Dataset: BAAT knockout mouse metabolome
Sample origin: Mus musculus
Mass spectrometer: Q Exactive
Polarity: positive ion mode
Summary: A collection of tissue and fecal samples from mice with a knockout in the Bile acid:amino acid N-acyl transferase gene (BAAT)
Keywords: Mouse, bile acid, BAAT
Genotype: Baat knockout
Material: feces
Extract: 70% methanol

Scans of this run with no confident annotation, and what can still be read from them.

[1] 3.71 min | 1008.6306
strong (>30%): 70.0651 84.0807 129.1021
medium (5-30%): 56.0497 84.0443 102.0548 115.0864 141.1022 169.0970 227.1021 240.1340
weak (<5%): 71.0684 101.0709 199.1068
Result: Fragments with one fitting formula: 169.0970 C8H13N2O2+, 141.1022 C7H13N2O+, 129.1021 C6H13N2O+, 115.0864 C5H11N2O+, 102.0548 C4H8NO2+, 84.0807 C5H10N+, 84.0443 C4H6NO+, 70.0651 C4H8N+, 56.0497 C3H6N+.

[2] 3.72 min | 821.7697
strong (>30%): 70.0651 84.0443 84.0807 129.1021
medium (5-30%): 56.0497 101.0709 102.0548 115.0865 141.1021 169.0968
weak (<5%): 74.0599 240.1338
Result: Fragments with one fitting formula: 169.0968 C8H13N2O2+, 141.1021 C7H13N2O+, 129.1021 C6H13N2O+, 115.0865 C5H11N2O+, 102.0548 C4H8NO2+, 101.0709 C4H9N2O+, 84.0807 C5H10N+, 84.0443 C4H6NO+, 70.0651 C4H8N+, 56.0497 C3H6N+.

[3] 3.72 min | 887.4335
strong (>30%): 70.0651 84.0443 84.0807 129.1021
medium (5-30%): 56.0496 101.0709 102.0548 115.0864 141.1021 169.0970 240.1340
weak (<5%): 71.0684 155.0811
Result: Fragments with one fitting formula: 169.0970 C8H13N2O2+, 141.1021 C7H13N2O+, 129.1021 C6H13N2O+, 115.0864 C5H11N2O+, 102.0548 C4H8NO2+, 101.0709 C4H9N2O+, 84.0807 C5H10N+, 84.0443 C4H6NO+, 70.0651 C4H8N+, 56.0496 C3H6N+.

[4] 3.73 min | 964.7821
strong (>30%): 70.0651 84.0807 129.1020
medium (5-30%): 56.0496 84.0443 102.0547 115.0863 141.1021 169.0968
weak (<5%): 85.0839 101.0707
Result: Fragments with one fitting formula: 169.0968 C8H13N2O2+, 141.1021 C7H13N2O+, 129.1020 C6H13N2O+, 115.0863 C5H11N2O+, 102.0547 C4H8NO2+, 84.0807 C5H10N+, 84.0443 C4H6NO+, 70.0651 C4H8N+, 56.0496 C3H6N+.

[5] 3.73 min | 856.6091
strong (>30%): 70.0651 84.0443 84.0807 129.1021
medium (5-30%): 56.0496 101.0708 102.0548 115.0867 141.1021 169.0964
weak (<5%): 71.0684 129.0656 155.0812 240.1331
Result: Fragments with one fitting formula: 141.1021 C7H13N2O+, 129.1021 C6H13N2O+, 115.0867 C5H11N2O+, 102.0548 C4H8NO2+, 101.0708 C4H9N2O+, 84.0807 C5H10N+, 84.0443 C4H6NO+, 70.0651 C4H8N+, 56.0496 C3H6N+.

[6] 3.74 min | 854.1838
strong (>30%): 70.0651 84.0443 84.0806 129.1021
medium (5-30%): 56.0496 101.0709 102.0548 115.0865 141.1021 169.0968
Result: Fragments with one fitting formula: 169.0968 C8H13N2O2+, 141.1021 C7H13N2O+, 129.1021 C6H13N2O+, 115.0865 C5H11N2O+, 102.0548 C4H8NO2+, 101.0709 C4H9N2O+, 84.0806 C5H10N+, 84.0443 C4H6NO+, 70.0651 C4H8N+, 56.0496 C3H6N+.

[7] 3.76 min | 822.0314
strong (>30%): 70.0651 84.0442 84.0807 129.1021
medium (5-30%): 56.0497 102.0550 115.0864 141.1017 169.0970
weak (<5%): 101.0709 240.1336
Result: Fragments with one fitting formula: 169.0970 C8H13N2O2+, 141.1017 C7H13N2O+, 129.1021 C6H13N2O+, 115.0864 C5H11N2O+, 102.0550 C4H8NO2+, 84.0807 C5H10N+, 84.0442 C4H6NO+, 70.0651 C4H8N+, 56.0497 C3H6N+.

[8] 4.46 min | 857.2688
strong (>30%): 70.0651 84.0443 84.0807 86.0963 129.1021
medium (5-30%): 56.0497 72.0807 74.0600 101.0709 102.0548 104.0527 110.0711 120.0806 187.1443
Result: Fragments with one fitting formula: 129.1021 C6H13N2O+, 120.0806 C8H10N+, 110.0711 C5H8N3+, 102.0548 C4H8NO2+, 101.0709 C4H9N2O+, 86.0963 C5H12N+, 84.0807 C5H10N+, 84.0443 C4H6NO+, 74.0600 C3H8NO+, 72.0807 C4H10N+, 70.0651 C4H8N+, 56.0497 C3H6N+.

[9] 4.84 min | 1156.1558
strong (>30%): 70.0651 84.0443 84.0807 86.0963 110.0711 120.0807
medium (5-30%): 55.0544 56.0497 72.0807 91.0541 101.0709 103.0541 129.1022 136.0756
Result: Fragments with one fitting formula: 136.0756 C8H10NO+, 129.1022 C6H13N2O+, 120.0807 C8H10N+, 110.0711 C5H8N3+, 103.0541 C8H7+, 101.0709 C4H9N2O+, 91.0541 C7H7+, 86.0963 C5H12N+, 84.0807 C5H10N+, 84.0443 C4H6NO+, 72.0807 C4H10N+, 70.0651 C4H8N+, 56.0497 C3H6N+, 55.0544 C4H7+.

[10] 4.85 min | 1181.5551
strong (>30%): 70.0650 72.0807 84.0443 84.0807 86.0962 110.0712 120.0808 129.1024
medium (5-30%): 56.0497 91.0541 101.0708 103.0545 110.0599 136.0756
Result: Fragments with one fitting formula: 136.0756 C8H10NO+, 129.1024 C6H13N2O+, 120.0808 C8H10N+, 110.0712 C5H8N3+, 110.0599 C6H8NO+, 103.0545 C8H7+, 101.0708 C4H9N2O+, 91.0541 C7H7+, 86.0962 C5H12N+, 84.0807 C5H10N+, 84.0443 C4H6NO+, 72.0807 C4H10N+, 70.0650 C4H8N+, 56.0497 C3H6N+.

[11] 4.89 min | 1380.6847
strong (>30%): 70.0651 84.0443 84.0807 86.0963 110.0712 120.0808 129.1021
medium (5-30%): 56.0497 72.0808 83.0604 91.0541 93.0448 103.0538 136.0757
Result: Fragments with one fitting formula: 136.0757 C8H10NO+, 129.1021 C6H13N2O+, 120.0808 C8H10N+, 110.0712 C5H8N3+, 103.0538 C8H7+, 93.0448 C5H5N2+, 91.0541 C7H7+, 86.0963 C5H12N+, 84.0807 C5H10N+, 84.0443 C4H6NO+, 83.0604 C4H7N2+, 72.0808 C4H10N+, 70.0651 C4H8N+, 56.0497 C3H6N+.

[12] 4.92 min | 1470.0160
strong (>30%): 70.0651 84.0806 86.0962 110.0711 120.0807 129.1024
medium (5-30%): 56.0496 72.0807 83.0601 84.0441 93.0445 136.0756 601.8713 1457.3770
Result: Fragments with one fitting formula: 136.0756 C8H10NO+, 129.1024 C6H13N2O+, 120.0807 C8H10N+, 110.0711 C5H8N3+, 93.0445 C5H5N2+, 86.0962 C5H12N+, 84.0806 C5H10N+, 84.0441 C4H6NO+, 83.0601 C4H7N2+, 72.0807 C4H10N+, 70.0651 C4H8N+, 56.0496 C3H6N+.

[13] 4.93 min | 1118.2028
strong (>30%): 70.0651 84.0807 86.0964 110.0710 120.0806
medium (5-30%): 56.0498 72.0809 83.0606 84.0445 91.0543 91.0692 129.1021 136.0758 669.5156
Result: Fragments with one fitting formula: 136.0758 C8H10NO+, 129.1021 C6H13N2O+, 120.0806 C8H10N+, 110.0710 C5H8N3+, 91.0543 C7H7+, 86.0964 C5H12N+, 84.0807 C5H10N+, 84.0445 C4H6NO+, 83.0606 C4H7N2+, 72.0809 C4H10N+, 70.0651 C4H8N+, 56.0498 C3H6N+.

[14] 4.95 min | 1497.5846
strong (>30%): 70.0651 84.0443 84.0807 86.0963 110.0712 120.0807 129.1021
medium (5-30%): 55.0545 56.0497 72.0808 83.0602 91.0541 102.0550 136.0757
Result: Tentative composition C70H86N14NaO22+. Another ion of the same compound would help confirm this. Estimated probability 0.68.
Peaks: m/z 136.0757 C8H10NO+; m/z 129.1021 C6H13N2O+; m/z 120.0807 C8H10N+; m/z 110.0712 C5H8N3+; m/z 102.0550 C4H8NO2+; m/z 91.0541 C7H7+; m/z 86.0963 C5H12N+; m/z 84.0807 C5H10N+; m/z 84.0443 C4H6NO+; m/z 83.0602 C4H7N2+; m/z 72.0808 C4H10N+; m/z 70.0651 C4H8N+; m/z 56.0497 C3H6N+; m/z 55.0545 C4H7+

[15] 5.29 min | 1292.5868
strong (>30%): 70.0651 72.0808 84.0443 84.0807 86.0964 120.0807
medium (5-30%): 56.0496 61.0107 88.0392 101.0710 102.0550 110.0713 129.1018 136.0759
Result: Fragments with one fitting formula: 136.0759 C8H10NO+, 129.1018 C6H13N2O+, 120.0807 C8H10N+, 110.0713 C5H8N3+, 102.0550 C4H8NO2+, 101.0710 C4H9N2O+, 88.0392 C3H6NO2+, 86.0964 C5H12N+, 84.0807 C5H10N+, 84.0443 C4H6NO+, 72.0808 C4H10N+, 70.0651 C4H8N+, 56.0496 C3H6N+.

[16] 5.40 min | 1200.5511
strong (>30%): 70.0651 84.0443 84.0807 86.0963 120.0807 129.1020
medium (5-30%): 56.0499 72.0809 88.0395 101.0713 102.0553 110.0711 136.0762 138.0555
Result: Fragments with one fitting formula: 129.1020 C6H13N2O+, 120.0807 C8H10N+, 110.0711 C5H8N3+, 102.0553 C4H8NO2+, 101.0713 C4H9N2O+, 88.0395 C3H6NO2+, 86.0963 C5H12N+, 84.0807 C5H10N+, 84.0443 C4H6NO+, 72.0809 C4H10N+, 70.0651 C4H8N+, 56.0499 C3H6N+.

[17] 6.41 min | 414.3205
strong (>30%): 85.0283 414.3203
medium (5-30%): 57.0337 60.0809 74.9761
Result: Ion C23H44NO5+, likely [M+H]+ of C23H43NO5; structure open. Class: Fatty Acyls. Estimated probability 0.76.
Peaks: m/z 414.3203 C23H44NO5+ (precursor); m/z 85.0283 C4H5O2+; m/z 60.0809 C3H10N+; m/z 57.0337 C3H5O+

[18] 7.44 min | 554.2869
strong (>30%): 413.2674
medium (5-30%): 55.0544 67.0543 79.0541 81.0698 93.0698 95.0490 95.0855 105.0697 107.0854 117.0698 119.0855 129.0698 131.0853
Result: Mass differences fit C2H8NO4P to 413.2674. Fragments with one fitting formula: 131.0853 C10H11+, 129.0698 C10H9+, 119.0855 C9H11+, 117.0698 C9H9+, 107.0854 C8H11+, 105.0697 C8H9+, 95.0855 C7H11+, 95.0490 C6H7O+, 93.0698 C7H9+, 81.0698 C6H9+, 79.0541 C6H7+, 67.0543 C5H7+, 55.0544 C4H7+. Tentative formulas, best first: C28H45NO8P+ (score 0.42, explains 97%).

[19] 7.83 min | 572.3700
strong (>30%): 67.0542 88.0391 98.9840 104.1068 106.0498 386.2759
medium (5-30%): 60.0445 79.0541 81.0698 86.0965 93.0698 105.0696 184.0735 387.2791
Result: A weak lead: LPC 22:4 or its isomer PC O-22:4, C30H54NO7P, [M+H]+. Estimated probability 0.64.
Peaks: m/z 184.0735 C5H15NO4P+; m/z 106.0498 C3H8NO3+; m/z 105.0696 C8H9+; m/z 104.1068 C5H14NO+; m/z 98.9840 H4O4P+; m/z 93.0698 C7H9+; m/z 88.0391 C3H6NO2+; m/z 86.0965 C5H12N+; m/z 81.0698 C6H9+; m/z 79.0541 C6H7+; m/z 67.0542 C5H7+; m/z 60.0445 C2H6NO+

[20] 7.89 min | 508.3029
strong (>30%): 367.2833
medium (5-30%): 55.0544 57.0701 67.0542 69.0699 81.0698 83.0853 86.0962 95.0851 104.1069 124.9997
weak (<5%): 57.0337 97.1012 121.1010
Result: Ion C24H47NO8P+, likely [M+H]+ of C24H46NO8P; structure open. Estimated probability 0.87.
Structure candidates for C24H46NO8P [M+H]+, most likely first: CCCCCCCCC=CCCCCCCCC(=O)OCC(COP(=O)(O)OCCN)OC=O (in silico) 0.07; none of these 0.93
Peaks: m/z 367.2833 C22H39O4+; m/z 124.9997 C2H6O4P+; m/z 121.1010 C9H13+; m/z 104.1069 C5H14NO+; m/z 97.1012 C7H13+; m/z 95.0851 C7H11+; m/z 86.0962 C5H12N+; m/z 83.0853 C6H11+; m/z 81.0698 C6H9+; m/z 69.0699 C5H9+; m/z 67.0542 C5H7+; m/z 57.0701 C4H9+; m/z 57.0337 C3H5O+; m/z 55.0544 C4H7+
